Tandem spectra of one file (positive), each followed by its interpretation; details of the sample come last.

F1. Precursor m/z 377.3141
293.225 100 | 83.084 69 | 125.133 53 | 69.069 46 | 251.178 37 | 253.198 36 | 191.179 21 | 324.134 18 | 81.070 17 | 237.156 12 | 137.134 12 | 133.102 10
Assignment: Low-mass fragments fit 133.102 C10H13+, 125.133 C9H17+, 81.070 C6H9+, 69.069 C5H9+. No formula scored well. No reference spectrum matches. Retention time: 8.1 min.

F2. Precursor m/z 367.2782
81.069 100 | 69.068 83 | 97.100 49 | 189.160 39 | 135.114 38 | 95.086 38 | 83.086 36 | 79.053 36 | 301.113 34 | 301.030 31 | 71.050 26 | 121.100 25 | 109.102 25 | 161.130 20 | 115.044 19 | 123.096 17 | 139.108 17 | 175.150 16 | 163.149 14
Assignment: Low-mass fragments fit 163.149 C12H19+, 121.100 C9H13+, 109.102 C8H13+, 95.086 C7H11+, 83.086 C6H11+, 79.053 C6H7+, 71.050 C4H7O+. No formula scored well. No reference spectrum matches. Retention time: 8.0 min.

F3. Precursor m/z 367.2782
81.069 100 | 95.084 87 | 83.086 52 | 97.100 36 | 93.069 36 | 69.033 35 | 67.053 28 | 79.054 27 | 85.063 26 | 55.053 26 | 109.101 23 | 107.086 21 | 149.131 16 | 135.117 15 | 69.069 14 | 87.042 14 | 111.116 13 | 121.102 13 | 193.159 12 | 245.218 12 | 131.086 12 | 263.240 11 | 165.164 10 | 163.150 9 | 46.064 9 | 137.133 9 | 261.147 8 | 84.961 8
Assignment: Low-mass fragments fit 135.117 C10H15+, 111.116 C8H15+, 109.101 C8H13+, 107.086 C8H11+, 93.069 C7H9+, 83.086 C6H11+, 81.069 C6H9+, 79.054 C6H7+. No formula scored well. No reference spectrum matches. Retention time: 8.0 min.

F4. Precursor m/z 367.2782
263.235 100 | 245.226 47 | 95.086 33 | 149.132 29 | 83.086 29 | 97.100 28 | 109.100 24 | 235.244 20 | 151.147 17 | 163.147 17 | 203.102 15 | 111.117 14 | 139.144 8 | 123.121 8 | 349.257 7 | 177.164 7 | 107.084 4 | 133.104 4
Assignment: Low-mass fragments fit 163.147 C12H19+, 149.132 C11H17+, 111.117 C8H15+, 95.086 C7H11+, 83.086 C6H11+. Candidate ion formulas, none certain: C21H39N2OS+ 0.11. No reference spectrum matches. Retention time: 8.0 min.

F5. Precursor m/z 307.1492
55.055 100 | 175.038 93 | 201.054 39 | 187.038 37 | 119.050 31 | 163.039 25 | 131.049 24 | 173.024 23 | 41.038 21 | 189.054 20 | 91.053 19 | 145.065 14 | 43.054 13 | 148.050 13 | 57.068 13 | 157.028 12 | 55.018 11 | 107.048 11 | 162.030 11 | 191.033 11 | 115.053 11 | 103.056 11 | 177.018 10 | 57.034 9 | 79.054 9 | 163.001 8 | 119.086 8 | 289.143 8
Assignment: Low-mass fragments fit 119.086 C9H11+, 79.054 C6H7+, 57.034 C3H5O+, 55.055 C4H7+, 55.018 C3H3O+, 43.054 C3H7+, 41.038 C3H5+. No formula scored well. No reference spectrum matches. Retention time: 8.0 min.

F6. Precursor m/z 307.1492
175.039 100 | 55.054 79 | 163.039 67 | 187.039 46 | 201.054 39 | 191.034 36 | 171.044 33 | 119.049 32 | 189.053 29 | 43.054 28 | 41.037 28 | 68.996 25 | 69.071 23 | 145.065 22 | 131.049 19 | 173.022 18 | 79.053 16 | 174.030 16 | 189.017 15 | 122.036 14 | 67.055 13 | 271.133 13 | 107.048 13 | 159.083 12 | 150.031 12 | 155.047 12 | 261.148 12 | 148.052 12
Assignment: Low-mass fragments fit 79.053 C6H7+, 69.071 C5H9+, 67.055 C5H7+, 55.054 C4H7+, 43.054 C3H7+, 41.037 C3H5+. No formula scored well. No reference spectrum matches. Retention time: 8.0 min.

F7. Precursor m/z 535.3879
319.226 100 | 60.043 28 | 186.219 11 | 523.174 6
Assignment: Low-mass fragments fit 60.043 C2H6NO+. Candidate ion formulas, none certain: C34H51N2O3+ 0.14. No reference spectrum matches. Retention time: 8.0 min.

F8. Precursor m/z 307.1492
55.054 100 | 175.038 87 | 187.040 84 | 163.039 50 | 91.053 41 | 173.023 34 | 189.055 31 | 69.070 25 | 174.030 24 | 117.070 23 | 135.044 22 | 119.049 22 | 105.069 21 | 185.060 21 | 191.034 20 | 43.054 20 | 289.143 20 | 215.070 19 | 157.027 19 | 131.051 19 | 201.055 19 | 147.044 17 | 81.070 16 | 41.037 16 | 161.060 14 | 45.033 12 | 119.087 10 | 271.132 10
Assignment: Low-mass fragments fit 117.070 C9H9+, 105.069 C8H9+, 91.053 C7H7+, 81.070 C6H9+, 69.070 C5H9+, 55.054 C4H7+, 45.033 C2H5O+, 43.054 C3H7+. No formula scored well. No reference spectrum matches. Retention time: 8.1 min.

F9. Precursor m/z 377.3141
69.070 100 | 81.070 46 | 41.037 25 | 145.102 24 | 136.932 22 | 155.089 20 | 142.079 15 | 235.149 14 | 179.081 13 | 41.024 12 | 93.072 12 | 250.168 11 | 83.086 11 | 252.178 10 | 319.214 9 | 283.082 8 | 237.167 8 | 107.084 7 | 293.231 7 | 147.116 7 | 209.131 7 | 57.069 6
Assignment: Low-mass fragments fit 83.086 C6H11+, 81.070 C6H9+, 69.070 C5H9+, 57.069 C4H9+. Candidate ion formulas, none certain: C23H41N2O2+ 0.15. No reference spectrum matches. Retention time: 8.1 min.

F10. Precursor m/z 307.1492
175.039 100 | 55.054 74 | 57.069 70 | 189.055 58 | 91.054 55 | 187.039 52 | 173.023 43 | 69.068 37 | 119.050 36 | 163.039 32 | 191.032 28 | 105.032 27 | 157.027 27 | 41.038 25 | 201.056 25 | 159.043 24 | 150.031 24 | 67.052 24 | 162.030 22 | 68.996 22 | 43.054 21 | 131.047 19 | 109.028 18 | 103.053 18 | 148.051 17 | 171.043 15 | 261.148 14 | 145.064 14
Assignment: Low-mass fragments fit 91.054 C7H7+, 57.069 C4H9+, 55.054 C4H7+, 43.054 C3H7+, 41.038 C3H5+. No formula scored well. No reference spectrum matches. Retention time: 8.0 min.

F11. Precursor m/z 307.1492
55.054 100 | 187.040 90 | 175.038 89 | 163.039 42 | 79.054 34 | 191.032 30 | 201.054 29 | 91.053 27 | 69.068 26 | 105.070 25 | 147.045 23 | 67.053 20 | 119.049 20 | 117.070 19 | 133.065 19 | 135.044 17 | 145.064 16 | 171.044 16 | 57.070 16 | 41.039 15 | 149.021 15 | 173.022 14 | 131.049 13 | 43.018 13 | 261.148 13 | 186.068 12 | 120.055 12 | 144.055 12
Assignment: Low-mass fragments fit 117.070 C9H9+, 105.070 C8H9+, 91.053 C7H7+, 79.054 C6H7+, 57.070 C4H9+, 55.054 C4H7+, 43.018 C2H3O+, 41.039 C3H5+. No formula scored well. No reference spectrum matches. Retention time: 8.0 min.

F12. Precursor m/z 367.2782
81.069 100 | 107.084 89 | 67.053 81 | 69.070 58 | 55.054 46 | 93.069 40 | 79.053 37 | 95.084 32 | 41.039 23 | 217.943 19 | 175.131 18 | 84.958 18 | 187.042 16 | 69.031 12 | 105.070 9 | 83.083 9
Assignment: Low-mass fragments fit 105.070 C8H9+, 93.069 C7H9+, 81.069 C6H9+, 79.053 C6H7+, 69.070 C5H9+, 55.054 C4H7+, 41.039 C3H5+. No formula scored well. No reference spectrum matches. Retention time: 8.0 min.

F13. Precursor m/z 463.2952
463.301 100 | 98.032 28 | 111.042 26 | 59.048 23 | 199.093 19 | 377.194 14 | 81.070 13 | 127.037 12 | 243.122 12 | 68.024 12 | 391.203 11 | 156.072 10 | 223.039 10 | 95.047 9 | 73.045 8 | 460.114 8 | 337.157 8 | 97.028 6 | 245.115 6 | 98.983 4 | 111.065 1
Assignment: Low-mass fragments fit 81.070 C6H9+, 68.024 C2H2N3+, 59.048 C3H7O+. No formula scored well. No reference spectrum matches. Retention time: 8.0 min.

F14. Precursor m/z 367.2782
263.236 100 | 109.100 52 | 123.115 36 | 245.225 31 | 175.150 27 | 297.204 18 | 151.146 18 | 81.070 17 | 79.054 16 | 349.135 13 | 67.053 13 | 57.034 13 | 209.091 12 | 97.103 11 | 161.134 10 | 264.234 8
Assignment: Low-mass fragments fit 81.070 C6H9+, 79.054 C6H7+, 57.034 C3H5O+. No formula scored well. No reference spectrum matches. Retention time: 8.0 min.

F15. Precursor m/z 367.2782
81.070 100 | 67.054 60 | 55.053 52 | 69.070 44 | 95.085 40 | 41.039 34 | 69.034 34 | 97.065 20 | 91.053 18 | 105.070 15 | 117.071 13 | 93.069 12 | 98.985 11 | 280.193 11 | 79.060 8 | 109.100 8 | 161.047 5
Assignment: Low-mass fragments fit 105.070 C8H9+, 95.085 C7H11+, 81.070 C6H9+, 69.070 C5H9+, 69.034 C4H5O+, 67.054 C5H7+, 55.053 C4H7+, 41.039 C3H5+. Candidate ion formulas, none certain: C17H39N2O6+ 0.12. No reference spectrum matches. Retention time: 8.0 min.

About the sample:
Sample origin: Penicillium atrosanguineum
Acquired on: 6545 Q-TOF LC/MS
Preparation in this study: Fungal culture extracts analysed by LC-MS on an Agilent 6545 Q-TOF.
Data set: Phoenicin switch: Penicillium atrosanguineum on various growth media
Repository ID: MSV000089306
